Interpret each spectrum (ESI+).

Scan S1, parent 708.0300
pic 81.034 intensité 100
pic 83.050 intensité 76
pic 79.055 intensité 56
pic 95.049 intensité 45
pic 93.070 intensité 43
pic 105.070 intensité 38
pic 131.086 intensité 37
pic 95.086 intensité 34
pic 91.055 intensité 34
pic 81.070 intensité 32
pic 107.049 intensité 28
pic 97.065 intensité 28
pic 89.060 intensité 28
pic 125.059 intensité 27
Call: Small ions: 131.086 C10H11+, 107.049 C7H7O+, 105.070 C8H9+, 97.065 C6H9O+, 95.086 C7H11+, 95.049 C6H7O+, 93.070 C7H9+, 91.055 C7H7+, 89.060 C4H9O2+, 83.050 C5H7O+, 81.070 C6H9+, 81.034 C5H5O+, 79.055 C6H7+. Often a marker: 91.055 (benzyl or tropylium), 89.060 (polyethylene glycol unit); isomers are possible. Eluted at 256 s.

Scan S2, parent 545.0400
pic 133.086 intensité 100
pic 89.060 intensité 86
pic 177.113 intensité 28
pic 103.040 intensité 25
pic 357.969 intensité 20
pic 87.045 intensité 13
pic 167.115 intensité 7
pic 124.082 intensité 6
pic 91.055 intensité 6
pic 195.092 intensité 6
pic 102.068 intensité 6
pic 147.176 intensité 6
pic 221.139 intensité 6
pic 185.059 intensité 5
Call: Small ions: 103.040 C4H7O3+, 91.055 C7H7+, 89.060 C4H9O2+, 87.045 C4H7O2+. Often a marker: 89.060 (polyethylene glycol unit); isomers are possible. Eluted at 255 s.

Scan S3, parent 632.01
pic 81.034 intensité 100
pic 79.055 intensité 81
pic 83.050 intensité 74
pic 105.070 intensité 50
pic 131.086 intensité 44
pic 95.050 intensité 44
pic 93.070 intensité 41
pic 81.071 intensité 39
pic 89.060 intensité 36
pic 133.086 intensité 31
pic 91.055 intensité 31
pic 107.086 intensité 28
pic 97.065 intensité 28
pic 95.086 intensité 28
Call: Small ions: 131.086 C10H11+, 107.086 C8H11+, 105.070 C8H9+, 97.065 C6H9O+, 95.086 C7H11+, 95.050 C6H7O+, 93.070 C7H9+, 91.055 C7H7+, 89.060 C4H9O2+, 83.050 C5H7O+, 81.071 C6H9+, 81.034 C5H5O+, 79.055 C6H7+. Often a marker: 91.055 (benzyl or tropylium), 89.060 (polyethylene glycol unit); isomers are possible. Eluted at 257 s.

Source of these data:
Organism or sample type: Homo sapiens
Mass spectrometer: Q Exactive
This injection: method: Q Exactive; material: feces
Project: AMG SeedGrant
Accession: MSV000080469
